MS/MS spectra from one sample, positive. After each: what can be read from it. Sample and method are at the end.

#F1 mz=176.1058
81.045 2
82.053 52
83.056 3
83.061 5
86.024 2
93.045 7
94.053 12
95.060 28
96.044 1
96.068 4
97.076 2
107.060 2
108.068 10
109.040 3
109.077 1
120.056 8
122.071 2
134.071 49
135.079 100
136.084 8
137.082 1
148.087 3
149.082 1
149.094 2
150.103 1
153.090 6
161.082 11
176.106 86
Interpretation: Not annotated. Retention time: 542 s.

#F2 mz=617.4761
81.070 2 C6H9+
83.086 1 C6H11+
87.092 1
95.086 2 C7H11+
97.102 1 C7H13+
107.086 1 C8H11+
109.102 1 C8H13+
121.101 1
123.117 1
135.118 1
293.208 3 C16H30NaO3+
297.247 1
299.262 1
307.223 10 C17H32NaO3+
308.227 2
311.263 1
319.224 7 C18H32NaO3+
320.227 1
321.239 6 C18H34NaO3+
322.248 1
333.245 1
363.249 3 C20H36NaO4+
364.260 1
375.250 1 C21H36NaO4+
377.266 2 C21H38NaO4+
617.475 100 C36H66NaO6+ precursor
Interpretation: Ion formula probably C36H66NaO6+. Retention time: 543 s.

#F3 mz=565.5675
81.070 5 C6H9+
83.086 2
93.070 3
95.086 6 C7H11+
97.101 2
105.070 2
107.086 2
109.101 3
119.086 2
121.101 4
123.117 2
135.044 2
135.117 3
147.116 2
281.295 29 C18H37N2+
282.278 100 C18H36NO+
283.282 23
299.305 20 C18H39N2O+
300.308 4
309.326 28 C20H41N2+
310.309 94 C20H40NO+
311.256 2
311.313 26
312.318 1
327.336 19 C20H43N2O+
328.340 5
447.343 2
565.565 12 C36H73N2O2+ precursor
Interpretation: [M+H]+ of C36H72N2O2; probably N-[2-(hexadecanoylamino)ethyl]octadecanamide, CCCCCCCCCCCCCCCCCC(=O)NCCNC(=O)CCCCCCCCCCCCCCC or a near isomer. Likely class: Fatty Acyls. Retention time: 544 s.
Chance of each structure for C36H72N2O2 [M+H]+: N-[2-(hexadecanoylamino)ethyl]octadecanamide, CCCCCCCCCCCCCCCCCC(=O)NCCNC(=O)CCCCCCCCCCCCCCC: 73% | other: 27%

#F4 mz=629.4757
81.070 3 C6H9+
83.086 2 C6H11+
93.070 2 C7H9+
95.085 3 C7H11+
97.101 2 C7H13+
107.086 1 C8H11+
109.101 1 C8H13+
121.101 2
135.117 2 C10H15+
264.268 3
291.192 6 C16H28NaO3+
293.208 2 C16H30NaO3+
311.257 2
313.273 1 C19H37O3+
317.208 7 C18H30NaO3+
318.211 2
319.224 16 C18H32NaO3+
320.227 4
321.239 1 C18H34NaO3+
345.240 3 C20H34NaO3+
347.224 1
373.235 1 C21H34NaO4+
375.250 4 C21H36NaO4+
390.373 2
610.593 3
611.594 3
612.607 7
629.475 100 C37H66NaO6+ precursor
Interpretation: Ion formula probably C37H66NaO6+. Retention time: 546 s.

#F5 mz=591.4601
81.070 3 C6H9+
83.086 1 C6H11+
85.101 1 C6H13+
91.058 2
95.086 3 C7H11+
97.101 1 C7H13+
109.101 2 C8H13+
123.118 1
135.118 1 C10H15+
279.192 2 C15H28NaO3+
285.014 1
285.243 2 C17H33O3+
293.208 15 C16H30NaO3+
294.212 3
295.226 1
299.066 1
299.257 3 C18H35O3+
307.224 8 C17H32NaO3+
308.227 1
309.325 1
310.309 3
313.278 1
321.246 1
349.235 3 C19H34NaO4+
350.240 1
355.070 2
363.250 1 C20H36NaO4+
591.460 100 C34H64NaO6+ precursor
Interpretation: Ion formula probably C34H64NaO6+. Retention time: 546 s.

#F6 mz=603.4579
81.070 3 C6H9+
83.086 3 C6H11+
85.101 1 C6H13+
95.085 4 C7H11+
97.101 2 C7H13+
107.087 1 C8H11+
109.101 2 C8H13+
121.101 2
135.117 2 C10H15+
153.052 2 C6H10NaO3+
285.241 3 C17H33O3+
291.193 5 C16H28NaO3+
293.208 18 C16H30NaO3+
294.211 3
295.227 1 C18H31O3+
307.224 3 C17H32NaO3+
311.258 3 C19H35O3+
319.224 10 C18H32NaO3+
320.227 2
321.239 5 C18H34NaO3+
347.218 2 C19H32NaO4+
349.235 5 C19H34NaO4+
350.241 1
375.251 2 C21H36NaO4+
377.266 2 C21H38NaO4+
584.580 1
585.581 2
603.458 100 C35H64NaO6+ precursor
Interpretation: Ion formula probably C35H64NaO6+. Retention time: 547 s.

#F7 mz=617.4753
81.070 1 C6H9+
83.086 1 C6H11+
85.101 1 C6H13+
95.085 2 C7H11+
97.102 1 C7H13+
109.102 1 C8H13+
121.102 1
291.192 1 C16H28NaO3+
293.209 1 C16H30NaO3+
299.258 2 C18H35O3+
300.265 1
305.208 2 C17H30NaO3+
307.223 8 C17H32NaO3+
308.228 2
309.244 1 C19H33O3+
311.258 1
313.272 2 C19H37O3+
314.281 1
319.190 1
319.224 14 C18H32NaO3+
320.227 3
321.239 2 C18H34NaO3+
361.240 1
363.251 2
375.251 4 C21H36NaO4+
376.253 1
377.264 1 C21H38NaO4+
617.475 100 C36H66NaO6+ precursor
Interpretation: Ion formula probably C36H66NaO6+. Retention time: 549 s.

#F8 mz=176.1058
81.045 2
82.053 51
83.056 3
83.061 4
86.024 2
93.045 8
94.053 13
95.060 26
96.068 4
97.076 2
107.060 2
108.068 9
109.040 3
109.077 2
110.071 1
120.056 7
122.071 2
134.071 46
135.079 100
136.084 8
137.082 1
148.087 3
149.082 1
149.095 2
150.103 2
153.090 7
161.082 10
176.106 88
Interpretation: No annotation. Retention time: 549 s.

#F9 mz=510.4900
79.055 5 C6H7+
81.070 17 C6H9+
83.086 9 C6H11+
93.070 7 C7H9+
95.086 25 C7H11+
97.101 9 C7H13+
107.087 5 C8H11+
109.101 13 C8H13+
111.118 4 C8H15+
121.101 10
123.117 6
135.117 7 C10H15+
228.232 11 C14H30NO+
238.257 8
256.263 14 C16H34NO+
264.268 12 C18H34N+
265.275 4
266.284 17 C18H36N+
278.284 28 C19H36N+
279.288 6
282.279 13 C18H36NO+
284.294 19 C18H38NO+
285.303 5
474.467 8 C32H60NO+ loss of 2 H2O
492.477 100 C32H62NO2+ loss of H2O
493.481 41
494.486 7
510.496 9
Interpretation: Ion C32H64NO3+, likely [M+H]+ of C32H63NO3; structure open. Retention time: 550 s.

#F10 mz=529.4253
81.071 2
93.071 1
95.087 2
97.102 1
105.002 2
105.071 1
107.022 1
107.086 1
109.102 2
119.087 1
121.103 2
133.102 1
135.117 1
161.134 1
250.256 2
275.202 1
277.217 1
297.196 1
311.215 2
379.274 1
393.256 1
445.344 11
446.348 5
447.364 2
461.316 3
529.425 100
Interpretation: Ion formula probably C32H58NaO4+. Another ion of the same compound would help confirm this. Retention time: 551 s.

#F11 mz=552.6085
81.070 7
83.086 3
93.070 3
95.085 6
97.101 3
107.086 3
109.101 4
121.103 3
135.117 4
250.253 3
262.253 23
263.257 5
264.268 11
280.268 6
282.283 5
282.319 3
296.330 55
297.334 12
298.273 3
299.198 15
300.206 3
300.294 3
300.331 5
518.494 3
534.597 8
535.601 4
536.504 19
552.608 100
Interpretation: Ion formula probably C37H78NO+. Retention time: 552 s.

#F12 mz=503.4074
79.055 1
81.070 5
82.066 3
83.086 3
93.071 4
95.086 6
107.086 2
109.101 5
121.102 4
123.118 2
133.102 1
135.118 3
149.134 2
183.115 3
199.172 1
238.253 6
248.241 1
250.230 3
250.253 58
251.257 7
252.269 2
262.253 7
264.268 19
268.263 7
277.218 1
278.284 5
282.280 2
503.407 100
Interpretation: Low-mass fragments fit 109.101 C8H13+, 95.086 C7H11+, 93.071 C7H9+, 83.086 C6H11+, 82.066 C5H8N+, 81.070 C6H9+. Retention time: 552 s.

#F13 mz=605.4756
81.070 2 C6H9+
83.086 1
85.101 1 C6H13+
95.085 2 C7H11+
97.101 1
109.101 1 C8H13+
123.116 1
135.116 1
285.242 3 C17H33O3+
286.245 1
293.208 7 C16H30NaO3+
294.211 1
307.224 3 C17H32NaO3+
308.228 1
313.272 1 C19H37O3+
321.240 20 C18H34NaO3+
322.243 4
323.250 1
349.235 2 C19H34NaO4+
377.266 4 C21H38NaO4+
378.271 1
605.475 100 C35H66NaO6+ precursor
Interpretation: Ion formula probably C35H66NaO6+. Retention time: 553 s.

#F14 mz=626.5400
81.070 39 C6H9+
83.086 29 C6H11+
93.070 14 C7H9+
95.086 37 C7H11+
97.101 32 C7H13+
107.085 11 C8H11+
109.101 25 C8H13+
111.080 10 C7H11O+
111.117 11 C8H15+
121.101 25
123.117 14
135.117 18 C10H15+
147.117 7 C11H15+
149.133 10 C11H17+
264.272 8
285.242 12 C17H33O3+
299.257 15 C18H35O3+
311.257 100 C19H35O3+
312.261 22
313.272 14 C19H37O3+
327.258 8
339.289 29 C21H39O3+
355.284 45 C21H39O4+
356.287 14
447.348 8
591.498 63 C37H67O5+ loss of H2O + NH3
592.501 33
610.592 40
Interpretation: Ion formula probably C37H72NO6+. Retention time: 553 s.

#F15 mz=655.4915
79.055 1 C6H7+
81.071 4 C6H9+
85.077 2
93.071 1 C7H9+
95.086 6 C7H11+
97.102 2 C7H13+
109.102 3 C8H13+
110.072 1
115.113 1
117.092 2 C6H13O2+
121.102 2
135.118 1 C10H15+
173.155 1 C10H21O2+
317.209 16 C18H30NaO3+
318.214 3
319.229 6 C20H31O3+
321.244 5 C20H33O3+
327.289 1 C20H39O3+
339.292 2
343.224 8 C20H32NaO3+
344.232 1
345.240 8
346.249 1
373.241 4
375.255 1 C23H35O4+
377.271 1 C23H37O4+
589.454 1
655.491 100 C39H68NaO6+ precursor
Interpretation: Ion formula probably C39H68NaO6+. This spectrum alone may not be enough to confirm it. Retention time: 554 s.

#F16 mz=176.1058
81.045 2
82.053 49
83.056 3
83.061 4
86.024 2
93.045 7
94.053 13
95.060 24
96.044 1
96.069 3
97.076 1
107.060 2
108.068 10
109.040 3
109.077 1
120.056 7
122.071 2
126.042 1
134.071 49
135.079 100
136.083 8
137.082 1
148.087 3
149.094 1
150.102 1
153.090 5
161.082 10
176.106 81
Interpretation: Unknown. Retention time: 555 s.

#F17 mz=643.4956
81.070 7 C6H9+
83.086 2 C6H11+
85.102 1 C6H13+
93.070 1 C7H9+
95.086 7 C7H11+
97.102 1 C7H13+
107.086 2 C8H11+
109.101 5 C8H13+
110.071 2
111.117 1 C8H15+
121.102 4
123.118 1
135.117 2 C10H15+
199.037 2
299.260 1 C18H35O3+
305.209 2
307.224 3 C17H32NaO3+
313.276 2 C19H37O3+
317.209 1 C18H30NaO3+
319.223 8 C18H32NaO3+
320.229 1
329.174 2
333.241 1
345.240 13
346.246 4
347.256 3
401.267 3 C23H38NaO4+
643.494 100 C38H68NaO6+ precursor
Interpretation: Ion formula probably C38H68NaO6+. Retention time: 555 s.

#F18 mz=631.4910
81.070 2 C6H9+
83.086 2 C6H11+
93.071 1 C7H9+
95.086 2 C7H11+
97.101 2 C7H13+
107.086 1 C8H11+
109.101 1 C8H13+
121.101 2
135.117 1 C10H15+
293.208 5 C16H30NaO3+
294.211 1
307.224 1 C17H32NaO3+
311.257 2
313.273 1 C19H37O3+
319.224 6 C18H32NaO3+
320.227 2
321.204 1
321.240 16 C18H34NaO3+
322.243 4
323.255 1 C18H36NaO3+
347.255 2 C20H36NaO3+
375.251 2 C21H36NaO4+
376.261 1
377.266 5 C21H38NaO4+
378.269 1
612.605 1
613.607 1
631.490 100 C37H68NaO6+ precursor
Interpretation: Ion formula probably C37H68NaO6+. Retention time: 558 s.

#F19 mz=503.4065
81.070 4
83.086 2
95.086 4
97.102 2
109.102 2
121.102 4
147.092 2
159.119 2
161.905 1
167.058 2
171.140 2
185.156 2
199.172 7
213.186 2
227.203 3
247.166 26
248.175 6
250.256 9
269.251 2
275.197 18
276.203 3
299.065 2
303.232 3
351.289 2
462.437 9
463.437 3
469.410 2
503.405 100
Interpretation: Low-mass fragments fit 109.102 C8H13+, 97.102 C7H13+, 95.086 C7H11+, 83.086 C6H11+, 81.070 C6H9+. Retention time: 559 s.

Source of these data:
Listed for the study as a whole: Homo sapiens, Propionibacterium acnes
MS platform: Q Exactive
Preparation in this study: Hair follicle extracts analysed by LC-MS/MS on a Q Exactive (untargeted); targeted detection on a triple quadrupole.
Dataset: hair follicles propimycin detection
Accession: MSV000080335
